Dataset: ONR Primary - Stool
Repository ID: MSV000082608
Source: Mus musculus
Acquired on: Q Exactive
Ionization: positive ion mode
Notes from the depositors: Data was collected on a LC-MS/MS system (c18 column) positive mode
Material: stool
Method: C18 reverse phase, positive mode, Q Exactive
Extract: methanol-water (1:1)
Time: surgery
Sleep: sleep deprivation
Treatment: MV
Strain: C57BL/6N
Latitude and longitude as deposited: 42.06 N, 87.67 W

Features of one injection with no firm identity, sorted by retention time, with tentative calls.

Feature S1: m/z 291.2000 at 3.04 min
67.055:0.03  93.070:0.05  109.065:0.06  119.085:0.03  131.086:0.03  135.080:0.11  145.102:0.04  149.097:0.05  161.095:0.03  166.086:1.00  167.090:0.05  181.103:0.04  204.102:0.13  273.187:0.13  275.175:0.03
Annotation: No annotation.

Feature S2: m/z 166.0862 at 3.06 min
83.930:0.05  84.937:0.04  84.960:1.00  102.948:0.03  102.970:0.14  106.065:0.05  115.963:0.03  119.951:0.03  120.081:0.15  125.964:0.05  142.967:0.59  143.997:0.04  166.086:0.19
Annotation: Composition C9H12NO2+; not identified further. Some main peaks are unassigned, so the spectrum may be mixed.

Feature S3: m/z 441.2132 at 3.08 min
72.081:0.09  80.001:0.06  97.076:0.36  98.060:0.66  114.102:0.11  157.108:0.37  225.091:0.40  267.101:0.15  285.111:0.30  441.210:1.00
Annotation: Small ions: 157.108 C6H13N4O+, 114.102 C5H12N3+, 98.060 C5H8NO+, 97.076 C5H9N2+, 72.081 C4H10N+. Tentative formulas, best first: C23H29N4O5+ (95% of fragment height).

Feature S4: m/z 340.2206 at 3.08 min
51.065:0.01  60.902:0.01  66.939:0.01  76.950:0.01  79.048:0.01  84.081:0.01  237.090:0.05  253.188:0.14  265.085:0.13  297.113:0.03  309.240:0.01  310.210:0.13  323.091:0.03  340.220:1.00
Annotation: Neutral losses: CH2O to 310.210. Small ions: 84.081 C5H10N+.

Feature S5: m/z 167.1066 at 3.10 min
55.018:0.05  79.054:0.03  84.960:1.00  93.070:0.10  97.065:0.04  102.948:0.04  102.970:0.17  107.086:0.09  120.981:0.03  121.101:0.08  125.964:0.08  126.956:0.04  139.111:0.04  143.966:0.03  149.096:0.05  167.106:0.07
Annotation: Composition C10H15O2+; not identified further. A better scan would help confirm this. Some main peaks are unassigned, so the spectrum may be mixed.

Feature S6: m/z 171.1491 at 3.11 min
55.055:0.07[C4H7+ loss of C5H12N2O]  72.045:0.68[C3H6NO+ loss of C6H13N]  72.937:0.07  83.085:0.21[C6H11+ loss of C3H8N2O]  89.071:0.88[C3H9N2O+ loss of C6H10]  89.940:0.22  97.007:0.06  107.950:0.11  116.972:0.05  125.961:0.09  130.966:0.50  143.085:0.06  148.977:0.77  171.149:1.00[C9H19N2O+ precursor]
Annotation: [M+H]+ of C9H18N2O; best candidate, uncertain: 3-Cyclohexyl-1,1-dimethylurea, CN(C)C(=O)NC1CCCCC1.
Chance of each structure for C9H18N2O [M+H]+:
- 3-Cyclohexyl-1,1-dimethylurea, CN(C)C(=O)NC1CCCCC1: 60%
- something else: 40%

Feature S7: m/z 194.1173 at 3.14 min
58.065:0.22[C3H8N+ loss of C8H8O2]  107.049:0.03  135.044:0.66[C8H7O2+ loss of C3H9N]  136.047:0.02  138.066:0.02  194.117:1.00[C11H16NO2+ precursor]
Annotation: Likely formula C11H16NO2 ([M]+, ion C11H16NO2+).
Chance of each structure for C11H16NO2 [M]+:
- (4-carboxyphenyl)methyl-trimethylazanium, C[N+](C)(C)Cc1ccc(C(=O)O)cc1: 50%
- (3-carboxyphenyl)methyl-trimethylazanium, C[N+](C)(C)Cc1cccc(C(=O)O)c1: 6%
- something else: 44%

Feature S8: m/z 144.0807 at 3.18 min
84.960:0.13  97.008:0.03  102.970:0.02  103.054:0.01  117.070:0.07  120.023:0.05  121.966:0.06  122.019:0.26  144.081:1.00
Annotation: Composition C10H10N+; not identified further. Another ion of the same compound would help confirm this.

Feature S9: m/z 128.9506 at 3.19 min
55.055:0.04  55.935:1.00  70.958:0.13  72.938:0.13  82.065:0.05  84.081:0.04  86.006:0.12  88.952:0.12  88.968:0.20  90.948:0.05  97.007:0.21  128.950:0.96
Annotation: Likely inorganic or metal-containing ion.

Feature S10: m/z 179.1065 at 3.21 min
56.965:0.10  58.066:0.14  67.054:0.06[C5H7+ loss of C6H8O2]  91.054:0.45[C7H7+ loss of C4H8O2]  93.070:0.07[C7H9+ loss of C4H6O2]  95.085:0.08[C7H11+ loss of C4H4O2]  99.994:0.07  105.070:0.26[C8H9+ loss of C3H6O2]  119.049:0.14[C8H7O+ loss of C3H8O]  119.085:0.29[C9H11+ loss of C2H4O2]  120.081:0.07  133.101:0.67[C10H13+ loss of CH2O2]  137.059:0.07[C8H9O2+ loss of C3H6]  138.959:0.09  139.986:0.07  143.085:0.32[C11H11+ loss of 2 H2O]  150.092:0.11  155.975:0.37  156.969:0.34  161.096:1.00[C11H13O+ loss of H2O]  163.187:0.07  179.106:0.80[C11H15O2+ precursor]
Annotation: Likely formula C11H14O2 ([M+H]+, ion C11H15O2+).

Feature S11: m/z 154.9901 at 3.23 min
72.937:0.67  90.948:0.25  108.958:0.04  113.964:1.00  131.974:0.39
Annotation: Likely inorganic or metal-containing ion.

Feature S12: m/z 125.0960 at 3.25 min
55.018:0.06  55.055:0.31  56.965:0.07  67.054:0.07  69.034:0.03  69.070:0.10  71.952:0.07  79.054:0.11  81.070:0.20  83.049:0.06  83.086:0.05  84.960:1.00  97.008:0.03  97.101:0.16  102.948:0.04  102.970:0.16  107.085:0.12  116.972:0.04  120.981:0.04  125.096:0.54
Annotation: Likely formula C8H12O ([M+H]+, ion C8H13O+).

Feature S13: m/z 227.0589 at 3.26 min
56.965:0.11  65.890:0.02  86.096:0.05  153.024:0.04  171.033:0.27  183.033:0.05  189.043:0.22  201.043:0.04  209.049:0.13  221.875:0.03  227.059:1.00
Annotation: Likely metal adduct ion.

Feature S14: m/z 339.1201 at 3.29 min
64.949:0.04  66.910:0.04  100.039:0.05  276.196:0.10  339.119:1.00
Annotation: Composition C18H20NaO5+; not identified further. Another ion of the same compound would help confirm this.

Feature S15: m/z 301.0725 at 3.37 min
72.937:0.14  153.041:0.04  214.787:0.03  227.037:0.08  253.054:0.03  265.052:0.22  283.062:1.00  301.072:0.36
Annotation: Neutral losses: H2O to 283.062, 2 H2O to 265.052. Tentative formulas, best first: C16H14ClN2O2+ (65% of fragment height). The first would be C16H13ClN2O2 as [M+H]+. Under C16H14ClN2O2+: peaks explained: 283.062 C16H12ClN2O+, 265.052 C16H10ClN2+, 227.037 C13H8ClN2+.

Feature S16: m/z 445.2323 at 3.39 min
72.081:0.47[C4H10N+]  126.092:0.03  137.059:0.41[C8H9O2+]  179.070:0.19[C10H11O3+]  250.143:1.00[C14H20NO3+ loss of C10H13NO3]  251.148:0.03  267.170:0.57[C14H23N2O3+ loss of C10H10O3]  320.114:0.12  445.237:0.17[C24H33N2O6+ precursor]
Annotation: [M+H]+ of C24H32N2O6; best candidate, uncertain: JBIR-94, COc1cc(CCC(=O)NCCCCNC(=O)CCc2ccc(O)c(OC)c2)ccc1O. Likely class: Phenols.
Chance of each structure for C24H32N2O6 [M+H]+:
- JBIR-94, COc1cc(CCC(=O)NCCCCNC(=O)CCc2ccc(O)c(OC)c2)ccc1O: 69%
- something else: 31%
